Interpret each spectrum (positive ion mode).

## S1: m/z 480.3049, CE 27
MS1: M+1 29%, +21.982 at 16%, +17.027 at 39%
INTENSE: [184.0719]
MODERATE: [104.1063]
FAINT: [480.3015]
A weak lead: LPC 15:1, C23H46NO7P, [M+H]+. This spectrum alone may not be enough to confirm it. Retention time: 118 s.
Peaks:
  104.1063 C5H14NO+
  184.0719 C5H15NO4P+
  480.3015 C23H47NO7P+ (precursor)

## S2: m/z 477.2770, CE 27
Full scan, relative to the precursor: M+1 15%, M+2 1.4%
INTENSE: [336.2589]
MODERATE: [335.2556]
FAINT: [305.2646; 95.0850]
Ion formula probably C23H43NO7P+. The selected precursor is its M+1 isotope peak. Retention time: 114 s.

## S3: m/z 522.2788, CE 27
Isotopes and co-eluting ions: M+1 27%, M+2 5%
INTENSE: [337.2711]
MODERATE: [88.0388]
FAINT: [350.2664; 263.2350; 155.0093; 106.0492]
Composition C24H45NO9P+; not identified further. Class: Glycerophospholipids. A better scan would help confirm this. Retention time: 116 s.
Peaks:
  88.0388 C3H6NO2+
  106.0492 C3H8NO3+
  155.0093 C3H8O5P+
  263.2350 C18H31O+
  337.2711 C21H37O3+ loss of C3H8NO6P
  350.2664 C21H36NO3+ loss of C3H9O6P

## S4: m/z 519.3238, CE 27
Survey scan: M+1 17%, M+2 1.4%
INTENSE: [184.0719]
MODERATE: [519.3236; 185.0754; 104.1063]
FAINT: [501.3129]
Likely the lipid LPC 18:3 (C26H48NO7P, [M+H]+). The selected precursor is its M+1 isotope peak. Retention time: 121 s.

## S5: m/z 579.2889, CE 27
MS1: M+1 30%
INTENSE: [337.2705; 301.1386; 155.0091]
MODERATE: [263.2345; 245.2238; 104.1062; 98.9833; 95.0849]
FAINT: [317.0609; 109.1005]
Ion formula probably C27H48O11P+. A better scan would help confirm this. Retention time: 122 s.
Peaks:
  95.0849 C7H11+
  98.9833 H4O4P+
  109.1005 C8H13+
  155.0091 C3H8O5P+
  245.2238 C18H29+
  263.2345 C18H31O+
  301.1386 C11H26O7P+
  337.2705 C21H37O3+

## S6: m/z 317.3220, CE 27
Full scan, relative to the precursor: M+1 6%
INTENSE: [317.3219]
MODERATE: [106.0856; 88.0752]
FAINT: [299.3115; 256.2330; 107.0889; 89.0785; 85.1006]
Composition C19H42NO2+; not identified further. The selected precursor is its M+1 isotope peak. Retention time: 117 s.

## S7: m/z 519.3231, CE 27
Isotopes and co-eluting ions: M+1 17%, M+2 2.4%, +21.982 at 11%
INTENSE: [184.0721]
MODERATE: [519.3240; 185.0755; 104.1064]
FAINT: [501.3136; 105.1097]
A weak lead: LPC 18:3, C26H48NO7P, [M+H]+. The selected precursor is its M+1 isotope peak. Retention time: 114 s.

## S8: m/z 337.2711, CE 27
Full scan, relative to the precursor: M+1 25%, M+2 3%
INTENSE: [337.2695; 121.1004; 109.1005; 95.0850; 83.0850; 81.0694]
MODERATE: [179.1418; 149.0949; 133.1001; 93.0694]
C21H37O3+; most likely C21H38O4 as [M+H-H2O]+. No structure assigned. Retention time: 125 s.
Peaks:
  81.0694 C6H9+
  83.0850 C6H11+
  93.0694 C7H9+
  95.0850 C7H11+
  109.1005 C8H13+
  121.1004 C9H13+
  133.1001 C10H13+
  149.0949 C10H13O+ loss of C11H24O2
  179.1418 C12H19O+ loss of C9H18O2
  337.2695 C21H37O3+ (precursor)

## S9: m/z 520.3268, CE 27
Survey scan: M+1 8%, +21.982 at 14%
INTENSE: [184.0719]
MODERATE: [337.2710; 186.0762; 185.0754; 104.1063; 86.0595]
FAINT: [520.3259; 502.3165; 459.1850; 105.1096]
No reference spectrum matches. Formula: undetermined. Small ions: 104.1063 C5H14NO+, 86.0595 C4H8NO+. Retention time: 122 s.

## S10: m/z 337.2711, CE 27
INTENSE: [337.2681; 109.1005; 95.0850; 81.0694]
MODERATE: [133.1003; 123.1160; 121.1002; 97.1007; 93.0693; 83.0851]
A weak lead: MG 18:2, C21H38O4, [M+H-H2O]+. The spectrum may be mixed. Retention time: 118 s.
Peaks:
  81.0694 C6H9+
  83.0851 C6H11+
  93.0693 C7H9+
  95.0850 C7H11+
  97.1007 C7H13+
  109.1005 C8H13+
  121.1002 C9H13+
  123.1160 C9H15+
  133.1003 C10H13+
  337.2681 C21H37O3+ (precursor)

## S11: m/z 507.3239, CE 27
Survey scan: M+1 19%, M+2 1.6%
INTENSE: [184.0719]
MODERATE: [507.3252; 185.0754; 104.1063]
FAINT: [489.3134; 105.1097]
A weak lead: LPC 17:2, C25H48NO7P, [M+H]+. The selected precursor is its M+1 isotope peak. Retention time: 119 s.

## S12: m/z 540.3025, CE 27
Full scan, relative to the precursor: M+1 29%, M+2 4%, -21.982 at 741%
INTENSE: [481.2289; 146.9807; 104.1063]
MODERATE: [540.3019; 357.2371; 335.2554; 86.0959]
C26H48NNaO7P+; most likely C26H48NO7P as [M+Na]+. No structure assigned. Class: Glycerophospholipids. Retention time: 116 s.
Peaks:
  86.0959 C5H12N+
  104.1063 C5H14NO+
  146.9807 C2H5NaO4P+
  481.2289 C23H39NaO7P+ loss of C3H9N
  540.3019 C26H48NNaO7P+ (precursor)

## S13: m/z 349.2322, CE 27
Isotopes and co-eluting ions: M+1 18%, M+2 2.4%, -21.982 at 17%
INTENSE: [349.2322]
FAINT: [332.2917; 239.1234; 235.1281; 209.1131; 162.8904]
Ion formula probably C19H34NaO4+. A better scan would help confirm this. Retention time: 120 s.

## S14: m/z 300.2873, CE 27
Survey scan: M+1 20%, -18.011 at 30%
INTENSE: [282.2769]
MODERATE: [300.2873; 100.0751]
A weak lead: SPB 18:1;O2, C18H37NO2, [M+H]+. Retention time: 123 s.
Peaks:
  100.0751 C5H10NO+
  282.2769 C18H36NO+ loss of H2O
  300.2873 C18H38NO2+ (precursor)

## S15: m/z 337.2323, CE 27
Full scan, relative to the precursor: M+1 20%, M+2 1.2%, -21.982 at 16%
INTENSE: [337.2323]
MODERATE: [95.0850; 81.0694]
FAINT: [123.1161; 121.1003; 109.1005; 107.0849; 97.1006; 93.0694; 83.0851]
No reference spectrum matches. Formula: undetermined. Small ions: 123.1161 C9H15+, 121.1003 C9H13+, 109.1005 C8H13+, 107.0849 C8H11+, 97.1006 C7H13+, 95.0850 C7H11+, 93.0694 C7H9+, 83.0851 C6H11+, 81.0694 C6H9+. Retention time: 114 s.

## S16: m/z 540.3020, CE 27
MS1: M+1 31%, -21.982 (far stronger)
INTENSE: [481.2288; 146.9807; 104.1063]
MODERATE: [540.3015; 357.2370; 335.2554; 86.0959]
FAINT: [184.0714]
C26H48NNaO7P+; most likely C26H48NO7P as [M+Na]+. No structure assigned. Class: Glycerophospholipids. A better scan would help confirm this. Retention time: 124 s.
Peaks:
  86.0959 C5H12N+
  104.1063 C5H14NO+
  146.9807 C2H5NaO4P+
  481.2288 C23H39NaO7P+ loss of C3H9N
  540.3015 C26H48NNaO7P+ (precursor)

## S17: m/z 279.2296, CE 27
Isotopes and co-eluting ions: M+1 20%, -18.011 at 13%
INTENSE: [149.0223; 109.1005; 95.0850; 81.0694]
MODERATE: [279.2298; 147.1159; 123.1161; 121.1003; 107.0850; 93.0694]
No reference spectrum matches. Formula: undetermined. Small ions: 147.1159 C11H15+, 123.1161 C9H15+, 121.1003 C9H13+, 109.1005 C8H13+, 107.0850 C8H11+, 95.0850 C7H11+, 93.0694 C7H9+, 81.0694 C6H9+. Retention time: 114 s.

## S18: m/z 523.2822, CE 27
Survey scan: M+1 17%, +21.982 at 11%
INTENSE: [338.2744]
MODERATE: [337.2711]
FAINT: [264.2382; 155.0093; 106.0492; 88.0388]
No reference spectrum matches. Formula: undetermined. Small ions: 106.0492 C3H8NO3+, 88.0388 C3H6NO2+. Retention time: 124 s.

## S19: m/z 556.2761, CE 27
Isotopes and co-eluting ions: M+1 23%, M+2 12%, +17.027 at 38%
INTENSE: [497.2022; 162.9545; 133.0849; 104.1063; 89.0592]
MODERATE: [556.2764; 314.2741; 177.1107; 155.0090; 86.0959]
A weak lead: LPC 18:3, C26H48NO7P, [M+K]+. A better scan would help confirm this. Retention time: 120 s.
Peaks:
  86.0959 C5H12N+
  104.1063 C5H14NO+
  162.9545 C2H5KO4P+
  497.2022 C23H39KO7P+ loss of C3H9N
  556.2764 C26H48KNO7P+ (precursor)

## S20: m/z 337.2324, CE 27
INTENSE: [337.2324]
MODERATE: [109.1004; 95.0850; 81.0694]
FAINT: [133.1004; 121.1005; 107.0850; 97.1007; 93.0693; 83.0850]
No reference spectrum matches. Formula: undetermined. Small ions: 133.1004 C10H13+, 121.1005 C9H13+, 109.1004 C8H13+, 107.0850 C8H11+, 97.1007 C7H13+, 95.0850 C7H11+, 93.0693 C7H9+, 83.0850 C6H11+, 81.0694 C6H9+. The spectrum may be mixed. Retention time: 122 s.

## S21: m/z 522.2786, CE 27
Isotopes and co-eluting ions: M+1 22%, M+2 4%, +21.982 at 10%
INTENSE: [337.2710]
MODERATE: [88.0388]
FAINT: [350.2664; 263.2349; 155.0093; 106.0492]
Composition C24H45NO9P+; not identified further. Class: Glycerophospholipids. A better scan would help confirm this. Retention time: 123 s.
Peaks:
  88.0388 C3H6NO2+
  106.0492 C3H8NO3+
  155.0093 C3H8O5P+
  263.2349 C18H31O+
  337.2710 C21H37O3+ loss of C3H8NO6P
  350.2664 C21H36NO3+ loss of C3H9O6P

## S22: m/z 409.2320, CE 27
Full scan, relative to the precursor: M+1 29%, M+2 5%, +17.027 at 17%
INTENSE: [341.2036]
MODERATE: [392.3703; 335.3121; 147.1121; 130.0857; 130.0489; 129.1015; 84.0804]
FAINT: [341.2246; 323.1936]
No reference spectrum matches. Formula: undetermined. Small ions: 130.0489 C5H8NO3+, 84.0804 C5H10N+. Retention time: 119 s.

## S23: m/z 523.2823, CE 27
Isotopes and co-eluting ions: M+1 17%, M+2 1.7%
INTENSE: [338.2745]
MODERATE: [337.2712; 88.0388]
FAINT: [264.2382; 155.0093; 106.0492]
Ion formula probably C26H45NaO7P+. This ion alone may not settle the call. Retention time: 116 s.

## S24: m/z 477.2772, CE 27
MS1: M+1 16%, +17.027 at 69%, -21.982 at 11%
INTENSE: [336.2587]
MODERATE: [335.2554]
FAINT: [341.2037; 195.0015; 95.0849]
Composition C23H43NO7P+; not identified further. The selected precursor is its M+1 isotope peak. Retention time: 121 s.

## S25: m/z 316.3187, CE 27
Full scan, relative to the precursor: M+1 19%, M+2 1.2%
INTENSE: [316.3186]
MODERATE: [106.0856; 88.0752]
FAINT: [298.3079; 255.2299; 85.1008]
Composition C19H42NO2+; not identified further. A better scan would help confirm this. Retention time: 116 s.
Peaks:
  85.1008 C6H13+
  298.3079 C19H40NO+ loss of H2O
  316.3186 C19H42NO2+ (precursor)

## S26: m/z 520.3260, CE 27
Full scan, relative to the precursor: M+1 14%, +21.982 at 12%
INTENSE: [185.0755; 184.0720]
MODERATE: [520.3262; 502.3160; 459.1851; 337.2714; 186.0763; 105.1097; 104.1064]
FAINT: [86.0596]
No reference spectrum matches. Formula: undetermined. Small ions: 104.1064 C5H14NO+, 86.0596 C4H8NO+. Retention time: 114 s.

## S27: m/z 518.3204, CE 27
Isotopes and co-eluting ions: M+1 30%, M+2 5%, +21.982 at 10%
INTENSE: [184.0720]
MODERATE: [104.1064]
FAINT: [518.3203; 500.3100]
C26H49NO7P+; most likely C26H48NO7P as [M+H]+. No structure assigned. Class: Glycerophospholipids. Retention time: 121 s.
Peaks:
  104.1064 C5H14NO+
  184.0720 C5H15NO4P+
  500.3100 C26H47NO6P+ loss of H2O
  518.3203 C26H49NO7P+ (precursor)

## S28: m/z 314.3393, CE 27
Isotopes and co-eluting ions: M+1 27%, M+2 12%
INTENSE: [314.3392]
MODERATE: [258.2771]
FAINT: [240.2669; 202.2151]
Ion formula probably C20H44NO+. Retention time: 124 s.
Peaks:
  202.2151 C12H28NO+ loss of C8H16
  240.2669 C16H34N+ loss of C4H10O
  258.2771 C16H36NO+ loss of C4H8
  314.3392 C20H44NO+ (precursor)

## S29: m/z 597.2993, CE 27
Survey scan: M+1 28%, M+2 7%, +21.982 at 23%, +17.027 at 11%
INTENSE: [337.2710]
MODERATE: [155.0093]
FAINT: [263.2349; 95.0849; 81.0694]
Likely the lipid LPI 18:2 (C27H49O12P, [M+H]+). Retention time: 118 s.
Peaks:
  81.0694 C6H9+
  95.0849 C7H11+
  155.0093 C3H8O5P+
  263.2349 C18H31O+
  337.2710 C21H37O3+

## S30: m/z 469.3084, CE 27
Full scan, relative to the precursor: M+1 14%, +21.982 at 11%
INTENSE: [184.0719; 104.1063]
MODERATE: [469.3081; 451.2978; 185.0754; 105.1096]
Composition C22H47NO7P+; not identified further. Class: Glycerophospholipids. The selected precursor is its M+1 isotope peak. Retention time: 120 s.

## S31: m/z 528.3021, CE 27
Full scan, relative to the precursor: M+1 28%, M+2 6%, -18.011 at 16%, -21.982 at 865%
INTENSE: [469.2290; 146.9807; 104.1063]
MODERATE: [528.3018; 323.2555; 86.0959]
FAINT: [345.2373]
A weak lead: LPC 17:2, C25H48NO7P, [M+Na]+. This ion alone may not settle the call. Retention time: 118 s.
Peaks:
  86.0959 C5H12N+
  104.1063 C5H14NO+
  146.9807 C2H5NaO4P+
  469.2290 C22H39NaO7P+ loss of C3H9N
  528.3018 C25H48NNaO7P+ (precursor)

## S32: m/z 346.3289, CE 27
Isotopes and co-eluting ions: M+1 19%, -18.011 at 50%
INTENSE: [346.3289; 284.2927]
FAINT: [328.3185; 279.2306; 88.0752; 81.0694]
[M+H]+ of C20H43NO3; a weak lead is 2-[2-(2-hydroxyethoxy)ethyl-tetradecylamino]ethanol, CCCCCCCCCCCCCCN(CCO)CCOCCO or something close to it. Class: Organonitrogen compounds. Retention time: 119 s.
Candidates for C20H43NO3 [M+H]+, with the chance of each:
  63% 2-[2-(2-hydroxyethoxy)ethyl-tetradecylamino]ethanol, CCCCCCCCCCCCCCN(CCO)CCOCCO
  37% other
Peaks:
  81.0694 C6H9+
  88.0752 C4H10NO+
  284.2927 C18H38NO+ loss of C2H6O2
  328.3185 C20H42NO2+ loss of H2O
  346.3289 C20H44NO3+ (precursor)

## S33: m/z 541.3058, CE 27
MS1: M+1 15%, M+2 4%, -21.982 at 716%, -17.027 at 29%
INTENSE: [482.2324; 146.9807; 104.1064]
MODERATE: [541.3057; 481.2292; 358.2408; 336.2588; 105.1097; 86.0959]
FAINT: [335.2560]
Composition C26H48NNaO7P+; not identified further. Class: Glycerophospholipids. The selected precursor is its M+1 isotope peak. Retention time: 116 s.

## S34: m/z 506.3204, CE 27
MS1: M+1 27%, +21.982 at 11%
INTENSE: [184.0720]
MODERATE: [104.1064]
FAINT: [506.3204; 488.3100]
A weak lead: LPC 17:2, C25H48NO7P, [M+H]+. A better scan would help confirm this. Retention time: 119 s.
Peaks:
  104.1064 C5H14NO+
  184.0720 C5H15NO4P+
  488.3100 C25H47NO6P+ loss of H2O
  506.3204 C25H49NO7P+ (precursor)

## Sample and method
Source: Helicoverpa armigera
Mass spectrometer: Thermo Fusion Tribrid Orbitrap
Medium: artificial diet
Material: whole larvae
Method: positive mode
Treatment: artificial diet (control)
Time: late response (48 h)
Sample: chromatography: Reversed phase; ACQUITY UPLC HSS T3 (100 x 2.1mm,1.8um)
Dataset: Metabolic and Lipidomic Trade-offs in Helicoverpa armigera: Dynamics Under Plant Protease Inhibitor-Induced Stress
